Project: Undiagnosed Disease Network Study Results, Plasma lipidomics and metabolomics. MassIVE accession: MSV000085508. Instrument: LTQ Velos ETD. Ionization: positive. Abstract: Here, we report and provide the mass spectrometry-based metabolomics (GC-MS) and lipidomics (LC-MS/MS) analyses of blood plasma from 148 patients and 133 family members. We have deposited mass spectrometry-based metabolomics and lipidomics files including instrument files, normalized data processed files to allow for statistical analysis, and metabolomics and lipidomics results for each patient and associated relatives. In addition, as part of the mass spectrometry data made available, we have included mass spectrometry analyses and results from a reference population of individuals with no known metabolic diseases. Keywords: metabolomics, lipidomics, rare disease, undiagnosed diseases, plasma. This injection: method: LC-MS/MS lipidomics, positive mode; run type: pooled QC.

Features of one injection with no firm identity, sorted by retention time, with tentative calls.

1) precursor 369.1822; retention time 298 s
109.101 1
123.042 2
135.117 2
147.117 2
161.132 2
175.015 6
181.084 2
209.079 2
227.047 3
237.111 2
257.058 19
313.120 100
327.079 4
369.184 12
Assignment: Tentative composition C21H25N2O4+. A better scan would help confirm this.

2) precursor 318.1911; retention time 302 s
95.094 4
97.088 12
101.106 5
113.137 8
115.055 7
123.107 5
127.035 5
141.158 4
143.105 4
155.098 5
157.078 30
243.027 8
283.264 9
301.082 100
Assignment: Composition C15H28NO6+; not identified further. A better scan would help confirm this. Much of the strong signal is not assigned to this ion.

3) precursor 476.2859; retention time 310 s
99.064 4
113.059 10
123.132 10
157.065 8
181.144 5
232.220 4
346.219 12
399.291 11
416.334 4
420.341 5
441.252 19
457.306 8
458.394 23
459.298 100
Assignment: Tentative composition C23H42NO9+. A better scan would help confirm this. Much of the strong signal is not assigned to this ion.

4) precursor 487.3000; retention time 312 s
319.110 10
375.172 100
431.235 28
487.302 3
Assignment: Tentatively CC(C)(C)c1cc2c(c(C(C)(C)C)c1)OP(=O)(O)Oc1c(cc(C(C)(C)C)cc1C(C)(C)C)C2 (C29H43O4P, [M+H]+). Likely class: Organic phosphoric acids and derivatives. Confidence 0.52.
Fragment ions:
m/z 487.302 C29H44O4P+ precursor
m/z 431.235 C25H36O4P+ loss of C4H8
m/z 375.172 C21H28O4P+
m/z 319.110 C17H20O4P+
Chance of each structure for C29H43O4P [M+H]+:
CC(C)(C)c1cc2c(c(C(C)(C)C)c1)OP(=O)(O)Oc1c(cc(C(C)(C)C)cc1C(C)(C)C)C2 0.52
CC(C)(C)c1ccc2c(C(C)(C)C)c1Cc1c(C(C)(C)C)ccc(c1C(C)(C)C)OP(=O)(O)O2 0.04
COP1(=O)Oc2c(cc(C(C)(C)C)cc2C(C)(C)C)-c2cc(C(C)(C)C)cc(C(C)(C)C)c2O1 0.04
CC(C)(C)c1cc2c(c(C(C)(C)C)c1)Cc1c(cc(C(C)(C)C)cc1C(C)(C)C)OP(=O)(O)O2 0.04
something else 0.36

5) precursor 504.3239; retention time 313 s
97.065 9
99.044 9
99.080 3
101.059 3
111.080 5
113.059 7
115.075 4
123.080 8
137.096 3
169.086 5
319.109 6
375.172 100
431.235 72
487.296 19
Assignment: Tentative composition C29H47NO4P+. Confidence 0.59.
Fragment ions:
m/z 487.296 C29H44O4P+ loss of NH3
m/z 431.235 C25H36O4P+ loss of C4H11N
m/z 375.172 C21H28O4P+
m/z 319.109 C17H20O4P+
m/z 123.080 C8H11O+
m/z 111.080 C7H11O+
m/z 97.065 C6H9O+
Chance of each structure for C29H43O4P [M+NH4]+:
CC(C)(C)c1cc2c(c(C(C)(C)C)c1)OP(=O)(O)Oc1c(cc(C(C)(C)C)cc1C(C)(C)C)C2 0.47
something else 0.53

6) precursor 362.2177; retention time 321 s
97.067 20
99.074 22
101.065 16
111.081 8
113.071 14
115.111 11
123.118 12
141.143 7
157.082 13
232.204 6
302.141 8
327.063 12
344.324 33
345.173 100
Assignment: Low-mass fragments fit 123.118 C9H15+, 113.071 C5H9N2O+, 111.081 C7H11O+. No formula scored well. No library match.

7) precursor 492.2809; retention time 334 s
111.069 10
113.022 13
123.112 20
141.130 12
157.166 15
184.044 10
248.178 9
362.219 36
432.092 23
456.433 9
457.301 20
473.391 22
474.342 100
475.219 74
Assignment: Composition C23H42NO10+; not identified further. A better scan would help confirm this.

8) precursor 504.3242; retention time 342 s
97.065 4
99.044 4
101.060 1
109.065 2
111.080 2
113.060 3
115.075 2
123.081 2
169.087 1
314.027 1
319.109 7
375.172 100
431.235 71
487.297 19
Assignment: Tentative composition C29H47NO4P+. Confidence 0.59.
Fragment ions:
m/z 487.297 C29H44O4P+ loss of NH3
m/z 431.235 C25H36O4P+ loss of C4H11N
m/z 375.172 C21H28O4P+
m/z 319.109 C17H20O4P+
m/z 97.065 C6H9O+
Chance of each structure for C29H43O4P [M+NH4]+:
CC(C)(C)c1cc2c(c(C(C)(C)C)c1)OP(=O)(O)Oc1c(cc(C(C)(C)C)cc1C(C)(C)C)C2 0.47
something else 0.53

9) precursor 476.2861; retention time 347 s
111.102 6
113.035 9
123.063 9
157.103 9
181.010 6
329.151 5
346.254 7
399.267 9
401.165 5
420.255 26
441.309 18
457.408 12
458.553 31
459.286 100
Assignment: Tentative composition C23H42NO9+. A better scan would help confirm this.

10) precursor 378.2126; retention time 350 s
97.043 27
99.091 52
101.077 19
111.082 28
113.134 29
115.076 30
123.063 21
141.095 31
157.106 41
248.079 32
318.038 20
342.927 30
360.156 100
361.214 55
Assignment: Low-mass fragments fit 99.091 C5H11N2+. No formula scored well. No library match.

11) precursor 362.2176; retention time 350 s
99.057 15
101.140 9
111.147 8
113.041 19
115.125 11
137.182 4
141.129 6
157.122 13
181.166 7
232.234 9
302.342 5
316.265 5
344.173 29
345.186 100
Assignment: Composition C17H32NO7+; not identified further. A better scan would help confirm this.

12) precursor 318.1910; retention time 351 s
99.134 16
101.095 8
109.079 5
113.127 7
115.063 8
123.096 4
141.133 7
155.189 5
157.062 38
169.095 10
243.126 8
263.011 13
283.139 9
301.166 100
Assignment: C15H28NO6+; most likely C15H24O6 as [M+NH4]+. No structure assigned. A better scan would help confirm this. Confidence 0.84.
Fragment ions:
m/z 301.166 C15H25O6+ loss of NH3
Chance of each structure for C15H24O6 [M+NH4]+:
CC=COC1C(C2COC(C)(C)O2)OC2OC(C)(C)OC21 0.10
something else 0.90

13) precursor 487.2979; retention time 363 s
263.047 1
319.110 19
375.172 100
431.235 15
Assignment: Tentatively CC(C)(C)c1cc2c(c(C(C)(C)C)c1)OP(=O)(O)Oc1c(cc(C(C)(C)C)cc1C(C)(C)C)C2 (C29H43O4P, [M+H]+). Likely class: Organic phosphoric acids and derivatives. Confidence 0.54.
Fragment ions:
m/z 431.235 C25H36O4P+ loss of C4H8
m/z 375.172 C21H28O4P+
m/z 319.110 C17H20O4P+
Chance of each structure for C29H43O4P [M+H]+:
CC(C)(C)c1cc2c(c(C(C)(C)C)c1)OP(=O)(O)Oc1c(cc(C(C)(C)C)cc1C(C)(C)C)C2 0.54
CC(C)(C)c1ccc2c(C(C)(C)C)c1Cc1c(C(C)(C)C)ccc(c1C(C)(C)C)OP(=O)(O)O2 0.04
COP1(=O)Oc2c(cc(C(C)(C)C)cc2C(C)(C)C)-c2cc(C(C)(C)C)cc(C(C)(C)C)c2O1 0.04
CC(C)(C)c1cc2c(c(C(C)(C)C)c1)Cc1c(cc(C(C)(C)C)cc1C(C)(C)C)OP(=O)(O)O2 0.04
something else 0.34

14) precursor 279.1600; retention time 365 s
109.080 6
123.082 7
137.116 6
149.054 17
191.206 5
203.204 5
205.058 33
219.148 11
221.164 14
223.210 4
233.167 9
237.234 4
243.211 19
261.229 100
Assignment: Tentative composition C16H23O4+. A better scan would help confirm this. Much of the strong signal is not assigned to this ion.

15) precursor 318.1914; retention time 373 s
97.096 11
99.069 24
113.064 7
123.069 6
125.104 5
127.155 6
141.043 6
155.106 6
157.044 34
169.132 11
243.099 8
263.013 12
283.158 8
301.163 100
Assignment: Tentative composition C15H28NO6+. A better scan would help confirm this.

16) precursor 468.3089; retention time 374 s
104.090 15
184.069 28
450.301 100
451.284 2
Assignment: Tentative composition C22H47NO7P+.

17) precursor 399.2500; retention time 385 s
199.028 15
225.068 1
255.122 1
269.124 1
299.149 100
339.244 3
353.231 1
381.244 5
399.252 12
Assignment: Composition C18H40O7P+; not identified further. A better scan would help confirm this. Much of the strong signal is not assigned to this ion.

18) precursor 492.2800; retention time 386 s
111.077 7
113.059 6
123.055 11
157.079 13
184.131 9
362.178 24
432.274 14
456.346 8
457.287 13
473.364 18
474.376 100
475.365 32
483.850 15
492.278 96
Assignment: Composition C23H42NO10+; not identified further. A better scan would help confirm this.

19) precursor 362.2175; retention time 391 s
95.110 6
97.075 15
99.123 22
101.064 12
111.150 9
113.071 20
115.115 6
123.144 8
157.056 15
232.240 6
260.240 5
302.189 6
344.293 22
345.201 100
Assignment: Composition C17H32NO7+; not identified further. A better scan would help confirm this.

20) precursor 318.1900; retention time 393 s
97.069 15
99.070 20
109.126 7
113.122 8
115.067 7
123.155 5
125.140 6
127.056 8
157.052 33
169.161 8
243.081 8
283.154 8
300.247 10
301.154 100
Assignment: Composition C15H28NO6+; not identified further. A better scan would help confirm this.

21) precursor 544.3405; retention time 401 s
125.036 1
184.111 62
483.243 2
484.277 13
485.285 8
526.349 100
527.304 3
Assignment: Tentative composition C28H51NO7P+. A better scan would help confirm this. Much of the strong signal is not assigned to this ion.

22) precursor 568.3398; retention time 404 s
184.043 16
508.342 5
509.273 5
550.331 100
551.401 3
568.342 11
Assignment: A weak lead: LPC 22:6, C30H50NO7P, [M+H]+. A better scan would help confirm this. Confidence 0.52.
Fragment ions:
m/z 568.342 C30H51NO7P+ precursor
m/z 550.331 C30H49NO6P+ loss of H2O

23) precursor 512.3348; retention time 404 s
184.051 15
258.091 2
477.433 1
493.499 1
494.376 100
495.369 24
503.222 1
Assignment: Composition C24H51NO8P+; not identified further. A better scan would help confirm this. Much of the strong signal is not assigned to this ion.

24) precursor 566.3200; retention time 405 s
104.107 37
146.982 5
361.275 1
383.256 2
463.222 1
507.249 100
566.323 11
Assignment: Probably LPC 20:4, C28H50NO7P, as [M+Na]+. Confidence 0.89.
Fragment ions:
m/z 566.323 C28H50NNaO7P+ precursor
m/z 507.249 C25H41NaO7P+ loss of C3H9N
m/z 146.982 C2H5NaO4P+
m/z 104.107 C5H14NO+

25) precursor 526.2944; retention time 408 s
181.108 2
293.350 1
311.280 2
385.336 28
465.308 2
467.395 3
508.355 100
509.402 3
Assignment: Tentative composition C27H45NO7P+. A better scan would help confirm this.

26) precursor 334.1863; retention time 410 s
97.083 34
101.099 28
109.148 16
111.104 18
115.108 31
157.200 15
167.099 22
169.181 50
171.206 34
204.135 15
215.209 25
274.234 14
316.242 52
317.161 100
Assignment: Precursor loses NH3 to 317.161. No formula scored well. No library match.

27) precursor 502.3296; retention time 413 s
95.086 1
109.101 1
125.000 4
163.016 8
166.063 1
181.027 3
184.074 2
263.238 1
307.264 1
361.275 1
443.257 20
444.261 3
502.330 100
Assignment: Probably LPC O-18:4, C26H48NO6P, as [M+H]+. Confidence 0.87.
Fragment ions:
m/z 502.330 C26H49NO6P+ precursor
m/z 443.257 C23H40O6P+ loss of C3H9N
m/z 361.275 C23H37O3+
m/z 263.238 C18H31O+
m/z 184.074 C5H15NO4P+
m/z 181.027 C5H10O5P+
m/z 163.016 C5H8O4P+
m/z 125.000 C2H6O4P+
m/z 95.086 C7H11+

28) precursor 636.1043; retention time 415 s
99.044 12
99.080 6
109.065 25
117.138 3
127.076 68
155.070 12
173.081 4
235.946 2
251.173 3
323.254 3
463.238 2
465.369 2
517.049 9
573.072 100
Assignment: Tentative formulas, best first: C23H26NO20+ (83% of fragment height). Assuming C23H26NO20+: assigned ions: 573.072 C22H21O18+, 173.081 C8H13O4+, 155.070 C8H11O3+, 127.076 C7H11O2+, 109.065 C7H9O+, 99.080 C6H11O+, 99.044 C5H7O2+. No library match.

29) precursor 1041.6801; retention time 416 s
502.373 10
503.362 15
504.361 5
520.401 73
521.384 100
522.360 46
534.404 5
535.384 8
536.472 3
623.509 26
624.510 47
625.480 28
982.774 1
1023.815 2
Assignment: Tentative composition C52H101N2O14P2+. The selected precursor is its M+2 isotope peak.
